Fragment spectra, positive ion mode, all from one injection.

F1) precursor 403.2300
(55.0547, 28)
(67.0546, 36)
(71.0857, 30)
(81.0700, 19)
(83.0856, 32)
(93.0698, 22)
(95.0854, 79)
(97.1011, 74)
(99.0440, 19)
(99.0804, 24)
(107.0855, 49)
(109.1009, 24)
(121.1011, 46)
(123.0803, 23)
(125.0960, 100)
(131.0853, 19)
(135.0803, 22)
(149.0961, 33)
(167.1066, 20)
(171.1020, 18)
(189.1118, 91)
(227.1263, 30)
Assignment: Fragments with one fitting formula: 171.1020 C9H15O3+, 167.1066 C10H15O2+, 149.0961 C10H13O+, 131.0853 C10H11+, 109.1009 C8H13+, 107.0855 C8H11+, 99.0804 C6H11O+, 99.0440 C5H7O2+, 97.1011 C7H13+, 95.0854 C7H11+, 93.0698 C7H9+, 83.0856 C6H11+, 81.0700 C6H9+, 71.0857 C5H11+, 67.0546 C5H7+, 55.0547 C4H7+. RT 4.5 min.

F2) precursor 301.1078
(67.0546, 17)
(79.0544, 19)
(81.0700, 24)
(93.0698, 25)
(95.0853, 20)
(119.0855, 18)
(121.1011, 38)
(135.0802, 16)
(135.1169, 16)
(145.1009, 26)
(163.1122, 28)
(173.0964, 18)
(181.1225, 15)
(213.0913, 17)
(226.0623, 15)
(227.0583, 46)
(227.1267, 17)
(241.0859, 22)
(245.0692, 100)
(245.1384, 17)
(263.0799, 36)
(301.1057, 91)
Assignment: Ion formula probably C17H17O5+. A better scan would help confirm this. (p = 0.60). RT 4.5 min.
Annotated peaks: 301.1057: C17H17O5+ (precursor); 241.0859: C15H13O3+ loss of C2H4O2; 226.0623: C14H10O3+•; 213.0913: C14H13O2+ loss of C3H4O3; 173.0964: C12H13O+ loss of C5H4O4; 145.1009: C11H13+ loss of C6H4O5; 119.0855: C9H11+ loss of C8H6O5; 95.0853: C7H11+; 93.0698: C7H9+; 81.0700: C6H9+; 79.0544: C6H7+; 67.0546: C5H7+

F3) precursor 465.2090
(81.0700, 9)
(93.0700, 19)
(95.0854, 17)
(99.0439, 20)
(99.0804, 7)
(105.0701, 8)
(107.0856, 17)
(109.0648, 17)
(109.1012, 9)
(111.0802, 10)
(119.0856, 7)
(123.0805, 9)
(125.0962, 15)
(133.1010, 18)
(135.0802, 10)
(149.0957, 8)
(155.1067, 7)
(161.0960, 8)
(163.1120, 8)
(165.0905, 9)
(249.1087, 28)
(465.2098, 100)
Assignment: Fragments with one fitting formula: 163.1120 C11H15O+, 155.1067 C9H15O2+, 149.0957 C10H13O+, 133.1010 C10H13+, 119.0856 C9H11+, 111.0802 C7H11O+, 109.1012 C8H13+, 109.0648 C7H9O+, 107.0856 C8H11+, 105.0701 C8H9+, 99.0804 C6H11O+, 99.0439 C5H7O2+, 95.0854 C7H11+, 93.0700 C7H9+, 81.0700 C6H9+. RT 4.5 min.

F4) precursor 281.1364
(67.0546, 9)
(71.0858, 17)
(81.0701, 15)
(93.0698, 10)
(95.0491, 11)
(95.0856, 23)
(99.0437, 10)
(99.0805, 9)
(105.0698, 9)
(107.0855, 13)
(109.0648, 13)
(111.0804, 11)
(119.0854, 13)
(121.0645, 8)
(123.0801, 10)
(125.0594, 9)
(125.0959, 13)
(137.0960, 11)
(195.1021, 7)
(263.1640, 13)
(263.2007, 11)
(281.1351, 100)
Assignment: Fragments with one fitting formula: 137.0960 C9H13O+, 125.0594 C7H9O2+, 121.0645 C8H9O+, 119.0854 C9H11+, 111.0804 C7H11O+, 109.0648 C7H9O+, 107.0855 C8H11+, 105.0698 C8H9+, 99.0805 C6H11O+, 99.0437 C5H7O2+, 95.0856 C7H11+, 95.0491 C6H7O+, 93.0698 C7H9+, 81.0701 C6H9+, 71.0858 C5H11+, 67.0546 C5H7+. RT 4.7 min.

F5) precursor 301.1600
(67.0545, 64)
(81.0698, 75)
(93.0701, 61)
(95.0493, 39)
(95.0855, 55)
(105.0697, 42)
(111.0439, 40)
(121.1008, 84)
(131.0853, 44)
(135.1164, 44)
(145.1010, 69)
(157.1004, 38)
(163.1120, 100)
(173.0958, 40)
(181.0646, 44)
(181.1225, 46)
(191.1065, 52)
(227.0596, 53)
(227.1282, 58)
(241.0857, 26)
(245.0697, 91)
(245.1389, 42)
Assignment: Fragments with one fitting formula: 163.1120 C11H15O+, 145.1010 C11H13+, 135.1164 C10H15+, 131.0853 C10H11+, 105.0697 C8H9+, 95.0855 C7H11+, 95.0493 C6H7O+, 93.0701 C7H9+, 81.0698 C6H9+, 67.0545 C5H7+. RT 4.7 min.

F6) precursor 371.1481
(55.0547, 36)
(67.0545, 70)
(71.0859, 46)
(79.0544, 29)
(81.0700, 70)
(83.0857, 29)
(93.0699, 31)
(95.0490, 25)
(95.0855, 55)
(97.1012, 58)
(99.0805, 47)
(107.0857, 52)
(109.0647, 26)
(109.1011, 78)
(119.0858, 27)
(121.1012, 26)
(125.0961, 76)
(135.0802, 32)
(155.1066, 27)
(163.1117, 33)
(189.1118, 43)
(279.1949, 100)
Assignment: Ion formula probably C21H23O6+. This spectrum alone may not be enough to confirm it. (p = 0.59). RT 4.7 min.
Annotated peaks: 189.1118: C9H17O4+ loss of C12H6O2; 163.1117: C11H15O+; 155.1066: C9H15O2+; 119.0858: C9H11+; 109.1011: C8H13+; 109.0647: C7H9O+; 107.0857: C8H11+; 99.0805: C6H11O+; 97.1012: C7H13+; 95.0855: C7H11+; 95.0490: C6H7O+; 93.0699: C7H9+; 83.0857: C6H11+; 81.0700: C6H9+; 79.0544: C6H7+; 71.0859: C5H11+; 67.0545: C5H7+; 55.0547: C4H7+

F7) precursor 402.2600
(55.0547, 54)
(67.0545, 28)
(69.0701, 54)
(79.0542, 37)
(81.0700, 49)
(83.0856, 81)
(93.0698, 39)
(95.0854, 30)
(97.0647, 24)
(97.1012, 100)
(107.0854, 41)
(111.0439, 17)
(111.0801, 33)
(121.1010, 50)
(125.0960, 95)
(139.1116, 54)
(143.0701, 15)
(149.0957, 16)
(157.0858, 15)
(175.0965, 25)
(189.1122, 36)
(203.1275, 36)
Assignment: Candidate ion formulas, none certain: C19H36N3O6+, score 0.09. Fragments with one fitting formula: 157.0858 C8H13O3+, 149.0957 C10H13O+, 143.0701 C7H11O3+, 139.1116 C9H15O+, 111.0801 C7H11O+, 111.0439 C6H7O2+, 107.0854 C8H11+, 97.1012 C7H13+, 97.0647 C6H9O+, 95.0854 C7H11+, 93.0698 C7H9+, 83.0856 C6H11+, 81.0700 C6H9+, 79.0542 C6H7+, 69.0701 C5H9+, 67.0545 C5H7+, 55.0547 C4H7+. RT 4.7 min.

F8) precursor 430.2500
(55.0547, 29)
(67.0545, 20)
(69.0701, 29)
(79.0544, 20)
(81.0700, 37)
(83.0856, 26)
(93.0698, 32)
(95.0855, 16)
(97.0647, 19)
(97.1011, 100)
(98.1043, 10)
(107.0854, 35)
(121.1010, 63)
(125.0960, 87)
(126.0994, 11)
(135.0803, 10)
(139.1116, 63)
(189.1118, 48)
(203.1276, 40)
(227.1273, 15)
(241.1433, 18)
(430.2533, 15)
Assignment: Ion formula probably C22H37O8+. What was isolated is the M+1 isotope of that ion. (p = 0.60). RT 4.8 min.

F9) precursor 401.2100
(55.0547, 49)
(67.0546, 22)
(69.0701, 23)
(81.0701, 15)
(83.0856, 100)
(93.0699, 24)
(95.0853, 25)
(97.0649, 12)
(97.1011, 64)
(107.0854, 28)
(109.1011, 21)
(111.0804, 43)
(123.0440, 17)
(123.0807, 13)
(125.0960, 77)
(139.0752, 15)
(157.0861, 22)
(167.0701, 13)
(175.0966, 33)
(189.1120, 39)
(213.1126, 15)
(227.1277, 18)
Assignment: Fragments with one fitting formula: 157.0861 C8H13O3+, 123.0440 C7H7O2+, 111.0804 C7H11O+, 109.1011 C8H13+, 107.0854 C8H11+, 97.1011 C7H13+, 97.0649 C6H9O+, 95.0853 C7H11+, 93.0699 C7H9+, 83.0856 C6H11+, 81.0701 C6H9+, 69.0701 C5H9+, 67.0546 C5H7+, 55.0547 C4H7+. RT 4.8 min.

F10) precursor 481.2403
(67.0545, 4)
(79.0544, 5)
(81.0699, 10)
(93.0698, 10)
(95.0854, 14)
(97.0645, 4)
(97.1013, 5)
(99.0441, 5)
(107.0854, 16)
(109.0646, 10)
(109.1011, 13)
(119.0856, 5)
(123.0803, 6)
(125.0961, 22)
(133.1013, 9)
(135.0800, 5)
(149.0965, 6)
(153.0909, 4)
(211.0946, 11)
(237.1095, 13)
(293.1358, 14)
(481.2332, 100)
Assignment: Candidate ion formulas, none certain: C23H38NaO9+, score 0.28. Fragments with one fitting formula: 153.0909 C9H13O2+, 149.0965 C10H13O+, 133.1013 C10H13+, 119.0856 C9H11+, 109.1011 C8H13+, 109.0646 C7H9O+, 107.0854 C8H11+, 99.0441 C5H7O2+, 97.1013 C7H13+, 97.0645 C6H9O+, 95.0854 C7H11+, 93.0698 C7H9+, 81.0699 C6H9+, 79.0544 C6H7+, 67.0545 C5H7+. RT 5.0 min.

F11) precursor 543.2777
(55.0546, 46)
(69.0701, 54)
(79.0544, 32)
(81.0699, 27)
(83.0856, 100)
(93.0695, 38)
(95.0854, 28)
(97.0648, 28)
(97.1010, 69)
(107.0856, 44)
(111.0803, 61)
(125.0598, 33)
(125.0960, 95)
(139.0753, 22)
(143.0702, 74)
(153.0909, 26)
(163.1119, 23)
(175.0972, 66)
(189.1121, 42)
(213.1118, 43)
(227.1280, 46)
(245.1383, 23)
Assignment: Candidate ion formulas, none certain: C27H43O11+, score 0.23. Fragments with one fitting formula: 163.1119 C11H15O+, 153.0909 C9H13O2+, 143.0702 C7H11O3+, 139.0753 C8H11O2+, 125.0598 C7H9O2+, 111.0803 C7H11O+, 107.0856 C8H11+, 97.1010 C7H13+, 97.0648 C6H9O+, 95.0854 C7H11+, 93.0695 C7H9+, 83.0856 C6H11+, 81.0699 C6H9+, 79.0544 C6H7+, 69.0701 C5H9+, 55.0546 C4H7+. RT 5.0 min.

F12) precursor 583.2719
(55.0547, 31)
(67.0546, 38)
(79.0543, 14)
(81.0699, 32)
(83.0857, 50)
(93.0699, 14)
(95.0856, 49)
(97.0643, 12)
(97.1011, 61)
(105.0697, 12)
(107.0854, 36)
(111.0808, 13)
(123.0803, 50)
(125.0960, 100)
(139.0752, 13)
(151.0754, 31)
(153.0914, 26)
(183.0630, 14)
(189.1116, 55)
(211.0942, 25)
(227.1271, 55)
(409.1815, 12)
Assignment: Ion formula probably C27H44NaO12+. RT 5.0 min.
Annotated peaks: 227.1271: C12H19O4+; 211.0942: C9H16NaO4+; 189.1116: C9H17O4+; 183.0630: C7H12NaO4+; 153.0914: C9H13O2+; 151.0754: C9H11O2+; 139.0752: C8H11O2+; 111.0808: C7H11O+; 107.0854: C8H11+; 105.0697: C8H9+; 97.1011: C7H13+; 97.0643: C6H9O+; 95.0856: C7H11+; 93.0699: C7H9+; 83.0857: C6H11+; 81.0699: C6H9+; 79.0543: C6H7+; 67.0546: C5H7+; 55.0547: C4H7+

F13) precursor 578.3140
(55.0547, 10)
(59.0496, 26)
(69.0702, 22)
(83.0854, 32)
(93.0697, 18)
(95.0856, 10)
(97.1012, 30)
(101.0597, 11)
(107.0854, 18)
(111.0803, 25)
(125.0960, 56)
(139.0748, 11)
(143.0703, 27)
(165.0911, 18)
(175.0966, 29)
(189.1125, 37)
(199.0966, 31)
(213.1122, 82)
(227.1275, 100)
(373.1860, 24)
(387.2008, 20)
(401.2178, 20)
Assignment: Ion formula probably C27H48NO12+. RT 5.0 min.
Annotated peaks: 401.2178: C20H33O8+ loss of C7H15NO4; 387.2008: C19H31O8+ loss of C8H17NO4; 373.1860: C18H29O8+; 227.1275: C12H19O4+; 213.1122: C11H17O4+; 199.0966: C10H15O4+; 189.1125: C9H17O4+; 175.0966: C8H15O4+; 165.0911: C10H13O2+; 143.0703: C7H11O3+; 139.0748: C8H11O2+; 111.0803: C7H11O+; 107.0854: C8H11+; 101.0597: C5H9O2+; 97.1012: C7H13+; 95.0856: C7H11+; 93.0697: C7H9+; 83.0854: C6H11+; 69.0702: C5H9+; 59.0496: C3H7O+; 55.0547: C4H7+

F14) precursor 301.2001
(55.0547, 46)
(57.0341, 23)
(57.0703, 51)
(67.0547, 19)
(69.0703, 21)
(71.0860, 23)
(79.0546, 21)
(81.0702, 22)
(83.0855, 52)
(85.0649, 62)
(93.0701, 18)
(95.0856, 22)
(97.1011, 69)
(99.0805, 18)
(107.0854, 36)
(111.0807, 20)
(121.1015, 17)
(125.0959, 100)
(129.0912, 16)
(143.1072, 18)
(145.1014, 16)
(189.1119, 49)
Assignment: Ion formula probably C16H29O5+. This ion alone may not settle the call. (p = 0.90). RT 5.0 min.
Annotated peaks: 189.1119: C9H17O4+ loss of C7H12O; 145.1014: C11H13+ loss of C5H16O5; 143.1072: C8H15O2+ loss of C8H14O3; 129.0912: C7H13O2+ loss of C9H16O3; 111.0807: C7H11O+ loss of C9H18O4; 107.0854: C8H11+ loss of C8H18O5; 99.0805: C6H11O+; 97.1011: C7H13+; 95.0856: C7H11+; 93.0701: C7H9+; 85.0649: C5H9O+; 83.0855: C6H11+; 81.0702: C6H9+; 79.0546: C6H7+; 71.0860: C5H11+; 69.0703: C5H9+; 67.0547: C5H7+; 57.0703: C4H9+; 57.0341: C3H5O+; 55.0547: C4H7+

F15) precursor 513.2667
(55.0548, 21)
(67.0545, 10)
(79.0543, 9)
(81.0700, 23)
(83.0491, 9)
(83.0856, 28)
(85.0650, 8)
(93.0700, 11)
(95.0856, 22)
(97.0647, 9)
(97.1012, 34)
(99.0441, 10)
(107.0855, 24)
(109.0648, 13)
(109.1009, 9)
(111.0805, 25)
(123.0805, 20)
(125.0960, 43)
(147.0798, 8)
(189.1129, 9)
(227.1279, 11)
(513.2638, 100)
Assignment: Candidate ion formulas, none certain: C24H42NaO10+, score 0.09. Fragments with one fitting formula: 111.0805 C7H11O+, 109.1009 C8H13+, 109.0648 C7H9O+, 107.0855 C8H11+, 99.0441 C5H7O2+, 97.1012 C7H13+, 97.0647 C6H9O+, 95.0856 C7H11+, 93.0700 C7H9+, 85.0650 C5H9O+, 83.0856 C6H11+, 83.0491 C5H7O+, 81.0700 C6H9+, 79.0543 C6H7+, 67.0545 C5H7+. RT 5.1 min.

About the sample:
Organism: Homo sapiens
Instrument: Q Exactive
This injection: extract: ethanol-water (9:1); method: C18 reverse phase, positive mode, Q Exactive; time: visit 1; treatment: sleep restriction/sleep loss; material: stool
Data set: ONR Primary - Stool
